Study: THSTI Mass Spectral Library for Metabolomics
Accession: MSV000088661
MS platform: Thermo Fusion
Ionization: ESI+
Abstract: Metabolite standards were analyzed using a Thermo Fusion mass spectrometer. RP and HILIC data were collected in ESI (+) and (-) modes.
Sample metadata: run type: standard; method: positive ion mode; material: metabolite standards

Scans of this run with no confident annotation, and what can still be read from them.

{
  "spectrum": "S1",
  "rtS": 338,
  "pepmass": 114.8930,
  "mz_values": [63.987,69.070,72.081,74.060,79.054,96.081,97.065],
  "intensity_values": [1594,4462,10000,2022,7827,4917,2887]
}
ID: Not annotated.

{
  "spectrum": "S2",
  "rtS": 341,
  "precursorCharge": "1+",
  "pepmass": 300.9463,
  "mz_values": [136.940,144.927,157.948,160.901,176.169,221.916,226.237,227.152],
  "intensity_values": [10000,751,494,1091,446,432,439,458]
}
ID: Likely salt cluster ion: C6H9O6Na2K2+. A better scan would help confirm this. Confidence 0.95.

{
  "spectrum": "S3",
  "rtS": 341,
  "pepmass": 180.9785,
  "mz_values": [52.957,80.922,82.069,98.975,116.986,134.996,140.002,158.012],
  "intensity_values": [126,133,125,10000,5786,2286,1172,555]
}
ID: Likely inorganic or metal-containing ion. Confidence 0.80.

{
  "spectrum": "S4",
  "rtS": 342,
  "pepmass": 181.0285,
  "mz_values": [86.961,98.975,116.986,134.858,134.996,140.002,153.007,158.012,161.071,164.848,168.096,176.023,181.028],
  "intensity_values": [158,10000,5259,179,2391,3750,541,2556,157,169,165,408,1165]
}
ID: Likely calcium adduct ion: CaC6H9N2O2+. Confidence 0.89.

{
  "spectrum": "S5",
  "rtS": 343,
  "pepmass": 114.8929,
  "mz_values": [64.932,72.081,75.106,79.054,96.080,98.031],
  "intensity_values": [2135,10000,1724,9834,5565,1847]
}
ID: Unassigned.

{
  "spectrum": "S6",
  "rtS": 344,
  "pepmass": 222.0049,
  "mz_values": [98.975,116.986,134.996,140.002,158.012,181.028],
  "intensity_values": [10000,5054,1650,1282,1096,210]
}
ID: Likely calcium adduct ion: CaC6H9NO4Na+. Confidence 0.94.

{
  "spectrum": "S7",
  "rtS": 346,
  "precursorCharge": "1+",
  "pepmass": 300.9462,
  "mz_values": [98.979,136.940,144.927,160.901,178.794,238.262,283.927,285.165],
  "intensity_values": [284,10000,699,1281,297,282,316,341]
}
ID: Likely salt cluster ion: C6H9O6Na2K2+. A better scan would help confirm this. Confidence 0.95.

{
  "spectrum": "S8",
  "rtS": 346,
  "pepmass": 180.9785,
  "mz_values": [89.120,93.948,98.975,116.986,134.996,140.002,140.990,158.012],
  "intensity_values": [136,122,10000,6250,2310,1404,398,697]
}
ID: Likely inorganic or metal-containing ion. Confidence 0.80.

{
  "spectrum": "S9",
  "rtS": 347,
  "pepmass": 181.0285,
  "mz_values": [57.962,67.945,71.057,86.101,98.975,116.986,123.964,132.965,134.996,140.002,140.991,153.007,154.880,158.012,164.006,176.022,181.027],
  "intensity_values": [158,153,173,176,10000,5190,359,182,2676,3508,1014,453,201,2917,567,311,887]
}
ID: Likely calcium adduct ion: CaC6H9N2O2+. Confidence 0.89.

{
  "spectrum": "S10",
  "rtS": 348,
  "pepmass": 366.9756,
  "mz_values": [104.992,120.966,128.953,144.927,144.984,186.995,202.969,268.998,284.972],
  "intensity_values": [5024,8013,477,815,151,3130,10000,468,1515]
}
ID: Likely salt cluster ion: C6H12O10PNa4+. Confidence 0.93.

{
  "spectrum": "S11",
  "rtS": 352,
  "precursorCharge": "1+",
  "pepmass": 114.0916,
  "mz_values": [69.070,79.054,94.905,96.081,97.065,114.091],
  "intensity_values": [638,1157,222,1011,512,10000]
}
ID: Likely Caprolactam, OC1=NCCCCC1 (C6H11NO, [M+H]+). Confidence 0.71.
Peaks:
m/z 114.091 C6H12NO+ (precursor)
m/z 97.065 C6H9O+
m/z 96.081 C6H10N+
m/z 79.054 C6H7+
m/z 69.070 C5H9+
Candidates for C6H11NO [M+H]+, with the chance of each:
Caprolactam, OC1=NCCCCC1: 0.71
other: 0.29

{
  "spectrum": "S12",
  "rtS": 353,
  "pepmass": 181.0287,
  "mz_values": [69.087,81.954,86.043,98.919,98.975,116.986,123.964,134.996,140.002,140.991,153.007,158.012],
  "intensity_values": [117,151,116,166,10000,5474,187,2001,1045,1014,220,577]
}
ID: Likely calcium adduct ion: CaC6H9N2O2+. Confidence 0.89.

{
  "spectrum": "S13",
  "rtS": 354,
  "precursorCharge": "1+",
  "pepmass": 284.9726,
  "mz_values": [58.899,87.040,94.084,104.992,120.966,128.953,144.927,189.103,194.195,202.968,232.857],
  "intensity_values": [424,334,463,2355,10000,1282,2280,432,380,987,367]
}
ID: Likely inorganic or metal-containing ion. Confidence 0.80.

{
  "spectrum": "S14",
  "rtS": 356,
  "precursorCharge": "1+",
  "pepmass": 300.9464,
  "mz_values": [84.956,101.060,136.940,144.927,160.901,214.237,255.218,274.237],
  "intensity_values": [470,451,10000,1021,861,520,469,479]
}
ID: Likely salt cluster ion: C6H9O6Na2K2+. A better scan would help confirm this. Confidence 0.95.

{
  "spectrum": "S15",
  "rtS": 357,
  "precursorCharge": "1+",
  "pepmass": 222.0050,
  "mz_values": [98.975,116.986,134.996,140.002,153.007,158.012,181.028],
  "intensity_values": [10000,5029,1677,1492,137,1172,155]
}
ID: Likely calcium adduct ion: CaC6H9NO4Na+. Confidence 0.94.

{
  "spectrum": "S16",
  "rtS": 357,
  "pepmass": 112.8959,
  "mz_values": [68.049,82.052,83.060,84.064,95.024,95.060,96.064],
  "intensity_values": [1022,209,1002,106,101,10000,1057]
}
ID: Unassigned.

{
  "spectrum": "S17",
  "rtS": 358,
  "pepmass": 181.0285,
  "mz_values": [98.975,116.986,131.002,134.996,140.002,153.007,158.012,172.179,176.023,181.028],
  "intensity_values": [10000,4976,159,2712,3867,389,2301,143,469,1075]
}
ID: Likely calcium adduct ion: CaC6H9N2O2+. Confidence 0.89.

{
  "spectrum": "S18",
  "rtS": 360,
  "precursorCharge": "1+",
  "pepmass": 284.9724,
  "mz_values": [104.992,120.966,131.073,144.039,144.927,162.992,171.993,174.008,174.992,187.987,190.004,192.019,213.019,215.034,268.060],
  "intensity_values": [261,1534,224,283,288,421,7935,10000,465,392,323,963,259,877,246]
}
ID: Likely inorganic or metal-containing ion. A better scan would help confirm this. Confidence 0.78.

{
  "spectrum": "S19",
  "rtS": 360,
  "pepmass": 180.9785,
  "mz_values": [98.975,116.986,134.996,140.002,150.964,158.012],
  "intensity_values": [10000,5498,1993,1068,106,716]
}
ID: Likely inorganic or metal-containing ion. Confidence 0.80.
